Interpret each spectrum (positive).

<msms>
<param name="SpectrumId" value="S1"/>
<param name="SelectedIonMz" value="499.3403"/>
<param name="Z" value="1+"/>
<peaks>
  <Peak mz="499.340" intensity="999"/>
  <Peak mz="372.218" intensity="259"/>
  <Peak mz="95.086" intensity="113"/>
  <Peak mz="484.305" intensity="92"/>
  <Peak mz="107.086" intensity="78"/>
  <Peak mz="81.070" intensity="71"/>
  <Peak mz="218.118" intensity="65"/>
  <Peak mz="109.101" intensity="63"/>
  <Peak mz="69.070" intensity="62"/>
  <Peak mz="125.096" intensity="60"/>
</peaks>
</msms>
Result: Fragments with one fitting formula: 109.101 C8H13+, 107.086 C8H11+, 95.086 C7H11+, 81.070 C6H9+, 69.070 C5H9+. Observed at 6.5 min.

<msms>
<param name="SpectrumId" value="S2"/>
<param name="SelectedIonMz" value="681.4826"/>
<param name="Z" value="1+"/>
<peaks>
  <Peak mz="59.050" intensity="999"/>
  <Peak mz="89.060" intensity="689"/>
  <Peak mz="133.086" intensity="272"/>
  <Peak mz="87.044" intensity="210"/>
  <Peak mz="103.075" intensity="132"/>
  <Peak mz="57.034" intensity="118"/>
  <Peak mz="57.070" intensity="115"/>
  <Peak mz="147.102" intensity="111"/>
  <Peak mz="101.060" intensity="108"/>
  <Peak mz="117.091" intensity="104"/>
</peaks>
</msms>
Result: Fragments with one fitting formula: 133.086 C6H13O3+, 103.075 C5H11O2+, 89.060 C4H9O2+, 87.044 C4H7O2+, 59.050 C3H7O+. Observed at 7.1 min.

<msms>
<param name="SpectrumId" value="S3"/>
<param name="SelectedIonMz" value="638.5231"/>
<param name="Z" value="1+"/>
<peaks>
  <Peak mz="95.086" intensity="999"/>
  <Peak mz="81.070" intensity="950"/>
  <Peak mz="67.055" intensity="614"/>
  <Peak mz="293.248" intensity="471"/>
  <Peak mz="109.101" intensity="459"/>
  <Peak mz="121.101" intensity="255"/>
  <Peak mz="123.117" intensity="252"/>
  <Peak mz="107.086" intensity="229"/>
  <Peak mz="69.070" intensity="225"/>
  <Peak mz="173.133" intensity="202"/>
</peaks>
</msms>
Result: Fragments with one fitting formula: 123.117 C9H15+, 109.101 C8H13+, 95.086 C7H11+, 81.070 C6H9+, 67.055 C5H7+. Observed at 7.6 min.

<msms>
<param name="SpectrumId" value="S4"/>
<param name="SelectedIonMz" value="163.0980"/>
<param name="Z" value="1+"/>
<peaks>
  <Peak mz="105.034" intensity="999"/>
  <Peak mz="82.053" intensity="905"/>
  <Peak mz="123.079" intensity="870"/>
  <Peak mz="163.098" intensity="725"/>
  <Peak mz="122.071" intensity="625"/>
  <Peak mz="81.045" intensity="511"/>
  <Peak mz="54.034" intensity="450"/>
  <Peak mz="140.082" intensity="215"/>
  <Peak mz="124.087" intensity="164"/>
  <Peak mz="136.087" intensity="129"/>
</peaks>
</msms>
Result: Precursor loses HCN to 136.087. The ion is C8H11N4+. (p = 1.00). Observed at 7.1 min.

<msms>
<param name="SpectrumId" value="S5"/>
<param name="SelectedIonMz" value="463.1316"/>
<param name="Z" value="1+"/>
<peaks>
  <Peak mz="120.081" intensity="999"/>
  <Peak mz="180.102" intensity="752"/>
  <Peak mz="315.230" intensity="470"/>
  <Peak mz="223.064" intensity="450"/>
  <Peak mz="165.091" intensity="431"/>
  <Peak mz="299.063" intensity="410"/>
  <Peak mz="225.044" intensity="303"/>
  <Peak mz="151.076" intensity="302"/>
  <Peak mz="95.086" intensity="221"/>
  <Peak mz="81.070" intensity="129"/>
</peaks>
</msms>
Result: Reads as metal adduct ion. (p = 0.85). Observed at 6.3 min.

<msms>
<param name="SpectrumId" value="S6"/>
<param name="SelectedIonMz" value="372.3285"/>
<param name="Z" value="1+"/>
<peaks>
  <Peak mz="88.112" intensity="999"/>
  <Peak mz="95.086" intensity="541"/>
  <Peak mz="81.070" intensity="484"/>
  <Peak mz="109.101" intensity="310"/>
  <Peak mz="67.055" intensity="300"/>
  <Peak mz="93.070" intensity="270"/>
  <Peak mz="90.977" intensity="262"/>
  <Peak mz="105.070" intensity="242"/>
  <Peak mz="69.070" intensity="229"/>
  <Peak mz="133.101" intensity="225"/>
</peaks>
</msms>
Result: Fragments with one fitting formula: 109.101 C8H13+, 95.086 C7H11+, 88.112 C5H14N+, 81.070 C6H9+, 67.055 C5H7+. Observed at 6.6 min.

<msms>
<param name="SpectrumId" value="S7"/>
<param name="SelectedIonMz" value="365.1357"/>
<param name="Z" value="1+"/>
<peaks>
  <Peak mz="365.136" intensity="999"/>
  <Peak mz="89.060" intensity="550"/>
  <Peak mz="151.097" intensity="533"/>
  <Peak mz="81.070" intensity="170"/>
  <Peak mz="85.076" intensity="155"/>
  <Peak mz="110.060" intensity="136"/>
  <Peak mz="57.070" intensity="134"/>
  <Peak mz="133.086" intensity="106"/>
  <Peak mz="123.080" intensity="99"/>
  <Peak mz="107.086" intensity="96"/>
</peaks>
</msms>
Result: Fragments with one fitting formula: 151.097 C6H15O4+, 110.060 C6H8NO+, 89.060 C4H9O2+, 85.076 C4H9N2+, 81.070 C6H9+. Formula candidates: C17H21N2O7+, score 0.10. Observed at 7.2 min.

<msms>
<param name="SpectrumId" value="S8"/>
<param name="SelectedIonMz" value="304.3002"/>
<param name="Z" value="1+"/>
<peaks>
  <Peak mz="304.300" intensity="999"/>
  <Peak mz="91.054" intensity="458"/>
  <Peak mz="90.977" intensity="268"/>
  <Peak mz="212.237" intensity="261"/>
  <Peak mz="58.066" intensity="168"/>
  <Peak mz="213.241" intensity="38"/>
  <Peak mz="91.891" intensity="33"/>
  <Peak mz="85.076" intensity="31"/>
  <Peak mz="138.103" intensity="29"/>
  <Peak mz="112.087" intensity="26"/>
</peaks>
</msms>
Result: [M]+ of C21H38N; probably Benzododecinium, CCCCCCCCCCCC[N+](C)(C)Cc1ccccc1 or a near isomer. Class: Benzene and substituted derivatives. This scan alone may not settle the call. (p = 0.80). Observed at 8.2 min.
Chance of each structure for C21H38N [M]+: Benzododecinium, CCCCCCCCCCCC[N+](C)(C)Cc1ccccc1: 80% | other: 20%

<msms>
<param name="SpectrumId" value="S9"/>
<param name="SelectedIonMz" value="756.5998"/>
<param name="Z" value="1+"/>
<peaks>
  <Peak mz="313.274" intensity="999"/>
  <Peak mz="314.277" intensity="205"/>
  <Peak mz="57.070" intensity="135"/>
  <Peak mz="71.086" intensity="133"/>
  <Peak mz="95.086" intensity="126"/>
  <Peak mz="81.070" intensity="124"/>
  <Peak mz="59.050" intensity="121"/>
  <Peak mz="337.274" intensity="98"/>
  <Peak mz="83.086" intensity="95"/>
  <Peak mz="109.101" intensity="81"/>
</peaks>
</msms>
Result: Formula candidates: C43H82NO9+, score 0.86. If right, neutral C43H81NO9, [M+H]+. Under C43H82NO9+: assigned ions: 313.274 C19H37O3+, 95.086 C7H11+, 81.070 C6H9+, 71.086 C5H11+, 59.050 C3H7O+, 57.070 C4H9+. Observed at 8.0 min.

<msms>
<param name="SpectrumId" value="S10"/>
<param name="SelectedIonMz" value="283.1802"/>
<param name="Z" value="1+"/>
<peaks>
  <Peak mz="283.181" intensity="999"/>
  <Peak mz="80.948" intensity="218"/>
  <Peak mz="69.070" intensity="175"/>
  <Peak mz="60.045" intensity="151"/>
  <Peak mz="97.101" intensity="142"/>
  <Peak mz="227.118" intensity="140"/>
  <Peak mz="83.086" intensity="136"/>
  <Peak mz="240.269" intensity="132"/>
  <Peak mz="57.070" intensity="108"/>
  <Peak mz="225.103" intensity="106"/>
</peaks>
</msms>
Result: Precursor loses C4H8 to 227.118. Fragments with one fitting formula: 97.101 C7H13+, 83.086 C6H11+, 69.070 C5H9+, 60.045 C2H6NO+, 57.070 C4H9+. Observed at 8.2 min.

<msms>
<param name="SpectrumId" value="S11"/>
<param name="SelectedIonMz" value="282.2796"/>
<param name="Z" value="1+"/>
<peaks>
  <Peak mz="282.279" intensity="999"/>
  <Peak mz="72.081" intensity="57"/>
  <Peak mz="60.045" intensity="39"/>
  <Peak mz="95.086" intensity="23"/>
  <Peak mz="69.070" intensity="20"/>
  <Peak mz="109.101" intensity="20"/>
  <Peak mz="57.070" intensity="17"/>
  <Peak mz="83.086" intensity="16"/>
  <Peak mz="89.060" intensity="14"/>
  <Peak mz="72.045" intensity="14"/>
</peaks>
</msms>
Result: Assigned ions: 109.101 C8H13+, 95.086 C7H11+, 72.081 C4H10N+, 69.070 C5H9+, 60.045 C2H6NO+, 57.070 C4H9+. Ion C18H36NO+, likely [M+H]+ of C18H35NO; structure open. (p = 0.82). Observed at 6.6 min.

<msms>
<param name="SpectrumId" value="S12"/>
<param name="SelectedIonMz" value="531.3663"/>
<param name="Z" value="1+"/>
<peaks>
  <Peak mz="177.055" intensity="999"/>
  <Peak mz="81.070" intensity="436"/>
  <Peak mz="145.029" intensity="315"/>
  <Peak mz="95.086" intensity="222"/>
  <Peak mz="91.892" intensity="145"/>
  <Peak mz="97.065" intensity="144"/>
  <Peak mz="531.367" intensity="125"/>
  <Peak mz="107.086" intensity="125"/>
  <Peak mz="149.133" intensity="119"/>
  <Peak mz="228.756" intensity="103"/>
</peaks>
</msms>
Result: Fragments: 177.055 C10H9O3+, 145.029 C9H5O2+, 95.086 C7H11+, 81.070 C6H9+. Tentative composition C30H52NaO6+. (p = 0.53). Observed at 7.0 min.

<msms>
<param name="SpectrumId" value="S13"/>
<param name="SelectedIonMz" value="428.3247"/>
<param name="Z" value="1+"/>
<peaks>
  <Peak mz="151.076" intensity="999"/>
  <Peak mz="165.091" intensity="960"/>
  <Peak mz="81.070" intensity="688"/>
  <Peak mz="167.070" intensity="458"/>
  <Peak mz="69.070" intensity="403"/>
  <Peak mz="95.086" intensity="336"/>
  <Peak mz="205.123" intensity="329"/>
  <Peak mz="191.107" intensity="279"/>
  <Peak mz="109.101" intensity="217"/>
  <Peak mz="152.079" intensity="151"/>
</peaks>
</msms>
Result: The ion is C28H43O3+. Class: Prenol lipids. What was isolated is the M+1 isotope of that ion. (p = 0.97). Observed at 7.2 min.

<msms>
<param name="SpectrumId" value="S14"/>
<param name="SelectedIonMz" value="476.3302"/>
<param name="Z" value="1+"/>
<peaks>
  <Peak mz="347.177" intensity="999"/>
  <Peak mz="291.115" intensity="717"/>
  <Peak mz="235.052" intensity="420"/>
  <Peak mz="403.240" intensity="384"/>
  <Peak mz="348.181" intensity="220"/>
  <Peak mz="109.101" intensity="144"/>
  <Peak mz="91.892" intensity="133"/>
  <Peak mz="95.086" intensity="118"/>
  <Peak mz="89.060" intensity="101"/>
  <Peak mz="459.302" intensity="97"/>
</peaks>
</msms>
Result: Fragments: 403.240 C24H36O3P+, 347.177 C20H28O3P+, 291.115 C16H20O3P+, 235.052 C12H12O3P+, 109.101 C8H13+, 95.086 C7H11+. [M+NH4]+ of C28H43O3P; best candidate, uncertain: bis(2,4-ditert-butylphenyl) hydrogen phosphite, CC(C)(C)c1ccc(OP(O)Oc2ccc(C(C)(C)C)cc2C(C)(C)C)c(C(C)(C)C)c1. Class: Benzene and substituted derivatives. (p = 0.56). Observed at 7.4 min.
Chance of each structure for C28H43O3P [M+NH4]+: bis(2,4-ditert-butylphenyl) hydrogen phosphite, CC(C)(C)c1ccc(OP(O)Oc2ccc(C(C)(C)C)cc2C(C)(C)C)c(C(C)(C)C)c1: 56% | other: 44%

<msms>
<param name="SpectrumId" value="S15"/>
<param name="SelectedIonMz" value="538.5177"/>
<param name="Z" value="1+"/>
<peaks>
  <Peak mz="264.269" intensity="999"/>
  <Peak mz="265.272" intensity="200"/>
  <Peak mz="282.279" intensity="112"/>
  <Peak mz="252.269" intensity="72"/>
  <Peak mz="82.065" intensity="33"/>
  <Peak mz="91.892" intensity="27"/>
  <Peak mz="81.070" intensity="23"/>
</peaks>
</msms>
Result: Likely the lipid Cer 34:1;O2 (C34H67NO3, [M+H]+). (p = 0.78). Observed at 8.0 min.

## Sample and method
Species: Mus musculus
Mass spectrometer: Q Exactive
Method: C18 positive mode DDA Q Exactive
Material: feces
Study: Maternal Infant Mouse Antibiotics
MassIVE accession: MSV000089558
